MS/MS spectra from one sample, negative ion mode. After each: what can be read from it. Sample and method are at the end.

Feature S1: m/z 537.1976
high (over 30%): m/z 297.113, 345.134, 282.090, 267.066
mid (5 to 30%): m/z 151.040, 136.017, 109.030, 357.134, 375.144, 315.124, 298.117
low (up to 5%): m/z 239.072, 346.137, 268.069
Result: [M-H]- of C26H34O12; a weak lead is COc1cc(C2OCC(C(O)c3ccc(OC4OC(CO)C(O)C(O)C4O)c(OC)c3)C2CO)ccc1O or something close to it. Likely class: Lignan glycosides. Energy setting: 27.5.
Possible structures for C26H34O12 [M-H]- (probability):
COc1cc(C(O)C2COC(c3ccc(OC4OC(CO)C(O)C(O)C4O)c(OC)c3)C2CO)ccc1O: 0.30
COc1cc(C2OCC(C(O)c3ccc(OC4OC(CO)C(O)C(O)C4O)c(OC)c3)C2CO)ccc1O: 0.15
olivil 4-O-glucopyranoside, COc1cc(CC2(O)COC(c3ccc(OC4OC(CO)C(O)C(O)C4O)c(OC)c3)C2CO)ccc1O: 0.03
something else: 0.52
Peaks:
109.030 C6H5O2-
136.017 C7H4O3-•
151.040 C8H7O3-
267.066 C16H11O4-
282.090 C17H14O4-•
297.113 C18H17O4-
315.124 C18H19O5-
357.134 C20H21O6- (C6H12O6 lost)

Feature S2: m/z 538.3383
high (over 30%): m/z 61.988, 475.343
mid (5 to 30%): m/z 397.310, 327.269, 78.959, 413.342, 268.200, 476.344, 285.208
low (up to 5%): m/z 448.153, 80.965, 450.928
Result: Tentative composition C29H48NO8-. Energy setting: 27.5.
Peaks:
285.208 C16H29O4-

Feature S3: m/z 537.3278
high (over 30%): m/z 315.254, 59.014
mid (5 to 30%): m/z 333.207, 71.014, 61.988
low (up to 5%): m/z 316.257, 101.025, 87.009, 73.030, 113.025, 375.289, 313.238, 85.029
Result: Tentative composition C26H49O11-. Energy setting: 27.5.

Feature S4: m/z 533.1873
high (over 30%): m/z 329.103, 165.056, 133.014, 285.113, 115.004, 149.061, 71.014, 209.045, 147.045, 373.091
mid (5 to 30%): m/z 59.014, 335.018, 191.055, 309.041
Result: Tentative composition C23H33O14-. Energy setting: 27.5.
Peaks:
59.014 C2H3O2-
71.014 C3H3O2-
115.004 C4H3O4-
133.014 C4H5O5-
147.045 C9H7O2-
149.061 C9H9O2-
165.056 C9H9O3-

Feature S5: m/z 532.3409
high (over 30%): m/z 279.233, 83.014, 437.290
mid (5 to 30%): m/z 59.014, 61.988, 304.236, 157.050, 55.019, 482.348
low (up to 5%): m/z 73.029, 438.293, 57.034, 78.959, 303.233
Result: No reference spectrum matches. No confident formula. Low-mass fragments fit 83.014 C4H3O2-, 59.014 C2H3O2-, 55.019 C3H3O-. Energy setting: 27.5.

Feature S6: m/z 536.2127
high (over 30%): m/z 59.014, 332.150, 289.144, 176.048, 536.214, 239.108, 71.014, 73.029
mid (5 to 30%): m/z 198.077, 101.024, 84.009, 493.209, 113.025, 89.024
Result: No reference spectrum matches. No confident formula. Mass differences fit HNCO to 493.209. Low-mass fragments fit 113.025 C5H5O3-, 101.024 C4H5O3-, 89.024 C3H5O3-, 84.009 C3H2NO2-, 73.029 C3H5O2-, 71.014 C3H3O2-, 59.014 C2H3O2-. Commonly read as 113.025 (hexuronic acid or hexose fragment), though other structures fit. Energy setting: 27.5.

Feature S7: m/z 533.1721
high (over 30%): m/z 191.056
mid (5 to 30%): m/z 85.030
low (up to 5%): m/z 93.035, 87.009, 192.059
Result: Tentative composition C19H33O17-. Energy setting: 27.5.
Peaks:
85.030 C4H5O2-
191.056 C7H11O6-

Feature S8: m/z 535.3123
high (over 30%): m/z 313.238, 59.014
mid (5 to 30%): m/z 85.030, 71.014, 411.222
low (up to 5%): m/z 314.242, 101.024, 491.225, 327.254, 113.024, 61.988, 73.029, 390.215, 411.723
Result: C26H47O11-; most likely C24H44O9 as [M+CH3COO]-. No structure assigned. Likely class: Fatty Acyls. Energy setting: 27.5.
Peaks:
59.014 C2H3O2-
71.014 C3H3O2-
85.030 C4H5O2-
101.024 C4H5O3-
313.238 C18H33O4-

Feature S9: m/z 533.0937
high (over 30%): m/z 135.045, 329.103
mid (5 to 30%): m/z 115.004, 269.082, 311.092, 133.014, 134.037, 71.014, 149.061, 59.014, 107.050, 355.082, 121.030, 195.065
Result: Tentative composition C24H21O14-. Energy setting: 27.5.
Possible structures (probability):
Chicoric acid, O=C(C=Cc1ccc(O)c(O)c1)OC(C(=O)O)C(OC(=O)C=Cc1ccc(O)c(O)c1)C(=O)O as [M+CH3COO]-: 0.30
3,5-dicaffeoylaltraric acid, O=C(O)C(O)C(O)(C(=O)C=Cc1ccc(O)c(O)c1)C(O)C(O)(C(=O)O)C(=O)C=Cc1ccc(O)c(O)c1 as [M-H]-: 0.03
2,5-dicaffeoylaltraric acid, O=C(O)C(O)(C(=O)C=Cc1ccc(O)c(O)c1)C(O)C(O)C(O)(C(=O)O)C(=O)C=Cc1ccc(O)c(O)c1 as [M-H]-: 0.03
something else: 0.64
Peaks:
59.014 C2H3O2-
71.014 C3H3O2-
107.050 C7H7O-
115.004 C4H3O4-
121.030 C7H5O2-
133.014 C4H5O5-
134.037 C8H6O2-•
135.045 C8H7O2-
149.061 C9H9O2-
269.082 C16H13O4-
329.103 C18H17O6-
355.082 C19H15O7- (C5H6O7 lost)

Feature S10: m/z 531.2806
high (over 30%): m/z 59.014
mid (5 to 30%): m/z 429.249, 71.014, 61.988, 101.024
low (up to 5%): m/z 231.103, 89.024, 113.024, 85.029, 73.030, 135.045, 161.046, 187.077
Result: C26H43O11-; most likely C26H44O11 as [M-H]-. No structure assigned. Energy setting: 27.5.
Peaks:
59.014 C2H3O2-
71.014 C3H3O2-
101.024 C4H5O3-
231.103 C14H15O3-
429.249 C22H37O8- (C4H6O3 lost)

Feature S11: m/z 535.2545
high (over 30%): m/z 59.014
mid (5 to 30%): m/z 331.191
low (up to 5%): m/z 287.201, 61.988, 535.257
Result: Tentative composition C28H39O10-. Energy setting: 27.5.
Peaks:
59.014 C2H3O2-
535.257 C28H39O10- (precursor)

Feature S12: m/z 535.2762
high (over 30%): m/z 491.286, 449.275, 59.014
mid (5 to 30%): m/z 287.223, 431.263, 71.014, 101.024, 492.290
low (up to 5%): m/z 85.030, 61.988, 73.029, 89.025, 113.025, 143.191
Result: C25H43O12-; most likely C25H44O12 as [M-H]-. No structure assigned. Energy setting: 27.5.

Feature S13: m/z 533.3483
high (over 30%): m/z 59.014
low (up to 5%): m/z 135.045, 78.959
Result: Tentative composition C31H49O7-. Energy setting: 27.5.
Peaks:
59.014 C2H3O2-
135.045 C8H7O2-

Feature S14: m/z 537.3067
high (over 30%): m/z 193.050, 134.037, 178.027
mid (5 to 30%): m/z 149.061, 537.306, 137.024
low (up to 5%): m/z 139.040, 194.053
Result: Tentative composition C29H45O9-. Energy setting: 27.5.
Peaks:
134.037 C8H6O2-•
137.024 C7H5O3-
149.061 C9H9O2-
178.027 C9H6O4-•
193.050 C10H9O4-
537.306 C29H45O9- (precursor)

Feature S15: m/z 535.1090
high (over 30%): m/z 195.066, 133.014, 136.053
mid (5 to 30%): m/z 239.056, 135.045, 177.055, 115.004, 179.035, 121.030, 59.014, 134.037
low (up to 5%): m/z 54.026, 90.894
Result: Tentative composition C24H23O14-. Energy setting: 27.5.
Peaks:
59.014 C2H3O2-
115.004 C4H3O4-
121.030 C7H5O2-
133.014 C4H5O5-
135.045 C8H7O2-
136.053 C8H8O2-•
177.055 C10H9O3-
179.035 C9H7O4-
195.066 C10H11O4-
239.056 C11H11O6-

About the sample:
Study organism: Adiantum capillus-veneris
Acquired on: Q Exactive
Dataset: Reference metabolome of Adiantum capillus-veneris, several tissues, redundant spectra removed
